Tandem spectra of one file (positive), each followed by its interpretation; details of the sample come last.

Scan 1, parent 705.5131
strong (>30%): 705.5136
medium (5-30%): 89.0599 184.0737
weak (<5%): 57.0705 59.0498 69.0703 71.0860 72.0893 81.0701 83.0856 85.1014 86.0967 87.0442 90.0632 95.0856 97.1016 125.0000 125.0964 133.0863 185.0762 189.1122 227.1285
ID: By mass alone: 133.0863 C6H13O3+, 97.1016 C7H13+, 95.0856 C7H11+, 89.0599 C4H9O2+, 87.0442 C4H7O2+, 86.0967 C5H12N+, 85.1014 C6H13+, 83.0856 C6H11+, 81.0701 C6H9+, 71.0860 C5H11+, 59.0498 C3H7O+, 57.0705 C4H9+. Often a marker: 89.0599 (polyethylene glycol unit); isomers are possible. RT 348 s.

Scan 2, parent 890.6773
strong (>30%): 57.0705 [C4H9+] 71.0860 [C5H11+] 85.1014 [C6H13+] 89.0599 [C4H9O2+]
medium (5-30%): 59.0497 [C3H7O+] 69.0703 [C5H9+] 73.0652 [C4H9O+] 83.0858 [C6H11+] 87.0443 [C4H7O2+] 87.0807 [C5H11O+] 97.1013 [C7H13+] 99.1170 [C7H15+] 101.0599 [C5H9O2+] 103.0755 [C5H11O2+] 111.1170 [C8H15+] 117.0912 [C6H13O2+] 131.1068 [C7H15O2+] 133.0861 [C6H13O3+] 147.1018 [C7H15O3+] 177.1124 [C8H17O4+] 271.2632 [C17H35O2+] 315.2899 [C19H39O3+] 447.3477 [C28H47O4+]
weak (<5%): 113.1326 [C8H17+]
ID: Tentatively CCCCCCCCCCCCCCCCCOCCOCCOCCOCCOCCOCCOCCOCCOCCOCCOCCOCCOCCOCCO or a related isomer (C45H92O15, [M+NH4]+). (p = 0.51). RT 348 s.

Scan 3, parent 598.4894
strong (>30%): 57.0705 [C4H9+] 71.0860 [C5H11+] 85.1014 [C6H13+] 89.0599 133.0861
medium (5-30%): 59.0497 [C3H7O+] 87.0443 [C4H7O2+] 97.1013 [C7H13+] 99.1170 [C7H15+] 103.0755 [C5H11O2+] 113.1327 [C8H17+] 117.0912 [C6H13O2+] 177.1125 241.2528 [C16H33O+] 283.1748 [C12H27O7+]
weak (<5%): 69.0703 [C5H9+] 183.2107 [C13H27+]
ID: Tentatively CCCCCCCCCCCCCCCOCCOCCOCCOCCOCCOCCOCCOCCO or a related isomer (C31H64O9, [M+NH4]+). (p = 0.62). RT 348 s.
Ranked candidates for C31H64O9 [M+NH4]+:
CCCCCCCCCCCCCCCOCCOCCOCCOCCOCCOCCOCCOCCO, p=0.62
not listed, p=0.38

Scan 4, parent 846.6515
strong (>30%): 57.0705 [C4H9+] 71.0860 [C5H11+] 85.1014 [C6H13+] 89.0599 [C4H9O2+]
medium (5-30%): 59.0497 [C3H7O+] 69.0703 [C5H9+] 73.0652 [C4H9O+] 83.0858 [C6H11+] 87.0443 [C4H7O2+] 87.0807 [C5H11O+] 97.1014 [C7H13+] 99.1170 [C7H15+] 101.0599 [C5H9O2+] 103.0755 [C5H11O2+] 111.1170 [C8H15+] 113.1327 [C8H17+] 117.0912 [C6H13O2+] 131.1069 [C7H15O2+] 133.0861 [C6H13O3+] 147.1018 [C7H15O3+] 177.1124 [C8H17O4+] 271.2634 [C17H35O2+] 315.2899 [C19H39O3+] 447.3480 [C28H47O4+]
weak (<5%): 191.1280 [C9H19O4+]
ID: C43H92NO14+; most likely C43H88O14 as [M+NH4]+. No structure assigned. (p = 0.76). RT 349 s.

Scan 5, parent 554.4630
strong (>30%): 57.0705 [C4H9+] 71.0860 [C5H11+] 85.1014 [C6H13+] 89.0599 133.0862
medium (5-30%): 59.0497 [C3H7O+] 69.0703 [C5H9+] 97.1014 [C7H13+] 99.1170 [C7H15+] 103.0755 [C5H11O2+] 113.1327 [C8H17+] 117.0911 [C6H13O2+] 177.1125 183.2112 [C13H27+] 239.1493 [C10H23O6+] 241.2530 [C16H33O+] 297.1902 [C13H29O7+]
weak (<5%): 83.0857 [C6H11+] 111.1171 [C8H15+] 127.1483 [C9H19+]
ID: Tentatively CCCCCCCCCCCCCCCOCCOCCOCCOCCOCCOCCOCCO or a related isomer (C29H60O8, [M+NH4]+). (p = 0.62). RT 349 s.
Ranked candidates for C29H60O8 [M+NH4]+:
CCCCCCCCCCCCCCCOCCOCCOCCOCCOCCOCCOCCO, p=0.62
not listed, p=0.38

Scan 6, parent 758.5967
strong (>30%): 57.0705 [C4H9+] 71.0860 [C5H11+] 85.1014 [C6H13+] 89.0599 [C4H9O2+]
medium (5-30%): 59.0497 [C3H7O+] 69.0703 [C5H9+] 73.0652 [C4H9O+] 83.0858 [C6H11+] 87.0443 [C4H7O2+] 87.0807 [C5H11O+] 97.1014 [C7H13+] 99.1170 [C7H15+] 101.0599 [C5H9O2+] 103.0755 [C5H11O2+] 111.1170 [C8H15+] 113.1327 [C8H17+] 117.0911 [C6H13O2+] 131.1068 [C7H15O2+] 133.0861 [C6H13O3+] 147.1018 [C7H15O3+] 177.1125 [C8H17O4+] 184.0736 [C9H12O4+•] 257.2478 [C16H33O2+] 271.2633 [C17H35O2+] 283.2632 [C18H35O2+] 315.2895 [C19H39O3+] 447.3478
weak (<5%): 127.1483 [C9H19+]
ID: Tentatively CCCCCCCCCCCCCCCCCOCCOCCOCCOCCOCCOCCOCCOCCOCCOCCOCCO or a related isomer (C39H80O12, [M+NH4]+). This scan alone may not settle the call. (p = 0.51). RT 349 s.
Ranked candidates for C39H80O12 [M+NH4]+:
CCCCCCCCCCCCOCC(C)OCC(C)OCC(C)OCC(C)OCC(C)OCCOCCOCCOCCOCCOCCO, p=0.06
CCCCCCCCCCCCCOCC(C)OCC(C)OCC(C)OCC(C)OCCOCCOCCOCCOCCOCCOCCO (in silico), p=0.05
CCCCCCCCCCCCCCCCCOCCOCCOCCOCCOCCOCCOCCOCCOCCOCCOCCO, p=0.03
not listed, p=0.86

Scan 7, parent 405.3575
strong (>30%): 57.0705 [C4H9+] 59.0497 [C3H7O+] 71.0859 [C5H11+] 85.1014 [C6H13+]
medium (5-30%): 69.0703 [C5H9+] 87.0806 [C5H11O+] 89.0599 97.1013 [C7H13+] 99.1170 [C7H15+] 103.0755 [C5H11O2+] 113.1326 [C8H17+]
weak (<5%): 111.1169 [C8H15+] 117.0912 [C6H13O2+]
ID: C23H49O5+; most likely C23H48O5 as [M+H]+. No structure assigned. (p = 0.80). RT 349 s.

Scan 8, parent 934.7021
strong (>30%): 57.0705 [C4H9+] 71.0860 [C5H11+] 85.1014 [C6H13+] 89.0599 [C4H9O2+] 133.0861 [C6H13O3+]
medium (5-30%): 59.0497 [C3H7O+] 69.0704 [C5H9+] 73.0652 [C4H9O+] 83.0858 [C6H11+] 87.0443 [C4H7O2+] 87.0807 [C5H11O+] 97.1014 [C7H13+] 99.1170 [C7H15+] 101.0599 [C5H9O2+] 103.0755 [C5H11O2+] 111.1170 [C8H15+] 113.1326 [C8H17+] 117.0911 [C6H13O2+] 131.1069 [C7H15O2+] 147.1017 [C7H15O3+] 177.1125 [C8H17O4+] 271.2632 [C17H35O2+] 285.2790 [C18H37O2+] 329.3051 [C20H41O3+] 447.3477 [C28H47O4+]
ID: C47H100NO16+; most likely C47H96O16 as [M+NH4]+. No structure assigned. (p = 0.87). RT 349 s.

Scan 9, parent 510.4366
strong (>30%): 57.0705 [C4H9+] 71.0860 [C5H11+] 85.1014 [C6H13+] 89.0599 133.0862
medium (5-30%): 59.0497 [C3H7O+] 69.0703 [C5H9+] 97.1014 [C7H13+] 99.1170 [C7H15+] 103.0755 [C5H11O2+] 113.1327 [C8H17+] 117.0912 [C6H13O2+] 177.1125 183.2111 [C13H27+] 195.1230 [C8H19O5+] 241.2531 [C16H33O+]
weak (<5%): 83.0858 [C6H11+] 111.1169 [C8H15+] 127.1484 [C9H19+] 147.1019 [C7H15O3+] 253.1651 [C11H25O6+] 299.2939
ID: Tentatively CCCCCCCCCCCCCCCOCCOCCOCCOCCOCCOCCO or a related isomer (C27H56O7, [M+NH4]+). (p = 0.52). RT 350 s.
Ranked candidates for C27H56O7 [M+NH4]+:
CCCCCCCCCCCCCCCOCCOCCOCCOCCOCCOCCO, p=0.36
CCCCCCCCCCCCOCCOCCOCCOCCOCCOCCOC(C)C, p=0.05
not listed, p=0.59

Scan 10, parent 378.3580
strong (>30%): 57.0705 [C4H9+] 59.0497 [C3H7O+] 71.0860 [C5H11+] 85.1015 [C6H13+]
medium (5-30%): 69.0704 [C5H9+] 83.0858 [C6H11+] 87.0807 [C5H11O+] 89.0599 97.1014 [C7H13+] 99.1170 [C7H15+] 103.0756 [C5H11O2+] 111.1171 [C8H15+] 113.1327 [C8H17+] 151.0968 [C6H15O4+] 285.2786 [C18H37O2+ loss of C3H11NO2]
weak (<5%): 117.0912 [C6H13O2+]
ID: Tentatively 1-[1-(1-dodecoxypropan-2-yloxy)propan-2-yloxy]propan-2-ol, CCCCCCCCCCCCOCC(C)OCC(C)OCC(C)O or a related isomer (C21H44O4, [M+NH4]+). Class: Organooxygen compounds. (p = 0.68). RT 350 s.
Ranked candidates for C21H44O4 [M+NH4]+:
1-[1-(1-dodecoxypropan-2-yloxy)propan-2-yloxy]propan-2-ol, CCCCCCCCCCCCOCC(C)OCC(C)OCC(C)O, p=0.68
2-[2-(2-dodecoxypropoxy)propoxy]propan-1-ol, CCCCCCCCCCCCOC(C)COC(C)COC(C)CO, p=0.08
not listed, p=0.24

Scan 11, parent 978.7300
strong (>30%): 57.0705 [C4H9+] 59.0497 [C3H7O+] 71.0860 [C5H11+] 85.1015 [C6H13+] 89.0599 [C4H9O2+] 103.0756 [C5H11O2+] 133.0862 [C6H13O3+]
medium (5-30%): 69.0703 [C5H9+] 73.0652 [C4H9O+] 83.0858 [C6H11+] 87.0443 [C4H7O2+] 87.0807 [C5H11O+] 97.1014 [C7H13+] 99.1170 [C7H15+] 101.0599 [C5H9O2+] 111.1170 [C8H15+] 113.1326 [C8H17+] 131.1069 [C7H15O2+] 147.1017 [C7H15O3+] 177.1125 [C8H17O4+] 285.2790 [C18H37O2+] 329.3058 [C20H41O3+] 447.3478 [C28H47O4+]
weak (<5%): 117.0912 [C6H13O2+] 183.2111 [C13H27+] 227.2376 [C15H31O+] 271.2637 [C17H35O2+]
ID: C49H104NO17+; most likely C49H100O17 as [M+NH4]+. No structure assigned. (p = 0.83). RT 350 s.

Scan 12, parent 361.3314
strong (>30%): 57.0705 [C4H9+] 59.0497 [C3H7O+] 71.0860 [C5H11+] 85.1014 [C6H13+]
medium (5-30%): 69.0703 [C5H9+] 89.0599 99.1171 [C7H15+] 103.0756 [C5H11O2+] 117.0912 [C6H13O2+]
weak (<5%): 87.0807 [C5H11O+]
ID: Tentatively 1-[1-(1-dodecoxypropan-2-yloxy)propan-2-yloxy]propan-2-ol, CCCCCCCCCCCCOCC(C)OCC(C)OCC(C)O or a related isomer (C21H44O4, [M+H]+). (p = 0.53). RT 351 s.
Ranked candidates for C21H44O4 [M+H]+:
1-[1-(1-dodecoxypropan-2-yloxy)propan-2-yloxy]propan-2-ol, CCCCCCCCCCCCOCC(C)OCC(C)OCC(C)O, p=0.53
2-[2-(2-dodecoxypropoxy)propoxy]propan-1-ol, CCCCCCCCCCCCOC(C)COC(C)COC(C)CO, p=0.08
not listed, p=0.39

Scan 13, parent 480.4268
strong (>30%): 57.0705 [C4H9+] 59.0497 [C3H7O+] 71.0860 [C5H11+] 85.1014 [C6H13+] 89.0599
medium (5-30%): 69.0703 [C5H9+] 83.0858 [C6H11+] 87.0807 [C5H11O+] 97.1014 [C7H13+] 99.1170 [C7H15+] 103.0755 [C5H11O2+] 111.1170 [C8H15+] 113.1326 [C8H17+] 131.1068 [C7H15O2+] 147.1018 [C7H15O3+] 271.2632 285.2787 329.3051 463.4002 [C26H55O6+ loss of NH3]
weak (<5%): 87.0442 [C4H7O2+] 117.0912 [C6H13O2+] 127.1483 [C9H19+] 161.1175 [C8H17O3+] 183.2110 [C13H27+] 447.3478
ID: Tentatively CCCCCCCCCCCCCOCC(C)OCC(C)OCC(C)OCCOCCO or a related isomer (C26H54O6, [M+NH4]+). Class: Organooxygen compounds. (p = 0.52). RT 351 s.
Ranked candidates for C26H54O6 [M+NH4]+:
CCCCCCCCCCCCCOCC(C)OCC(C)OCC(C)OCCOCCO, p=0.35
CCCCCCCCCCCCCCOCC(C)OCC(C)OCCOCCOCCO, p=0.05
not listed, p=0.60

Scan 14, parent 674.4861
strong (>30%): 57.0705 [C4H9+] 83.0858 [C6H11+] 89.0599 97.1014 [C7H13+] 125.0963 175.0968 [C8H15O4+] 189.1124 [C9H17O4+] 213.1125 [C11H17O4+] 227.1283 [C12H19O4+] 311.2582 [C19H35O3+] 383.2071 401.2177 [C20H33O8+] 469.3527 [C27H49O6+]
medium (5-30%): 55.0549 [C4H7+] 67.0547 [C5H7+] 69.0704 [C5H9+] 71.0860 [C5H11+] 81.0702 [C6H9+] 85.1014 [C6H13+] 95.0856 [C7H11+] 107.0857 [C8H11+] 109.1013 [C8H13+] 111.0807 [C7H11O+] 133.0862 157.0863 [C8H13O3+] 171.1021 [C9H15O3+] 483.3687 [C28H51O6+] 639.4484 [C36H63O9+ loss of H2O + NH3]
ID: Tentative composition C36H68NO10+. RT 352 s.

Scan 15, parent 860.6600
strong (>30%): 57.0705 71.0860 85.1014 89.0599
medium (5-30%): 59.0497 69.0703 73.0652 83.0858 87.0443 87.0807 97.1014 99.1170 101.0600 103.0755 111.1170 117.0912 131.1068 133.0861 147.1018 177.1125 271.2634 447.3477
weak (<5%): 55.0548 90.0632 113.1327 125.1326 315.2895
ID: Tentative composition C44H92NO14+. What was isolated is the M+2 isotope of that ion. (p = 0.61). RT 353 s.

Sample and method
Sample origin: Homo sapiens
MS platform: Q Exactive
Material: vagina
Method: C18 positive ESI, Q Exactive
Extract: ethanol-water (9:1)
Clinical group: healthy
Project: Amerindians UrbanizationGradient
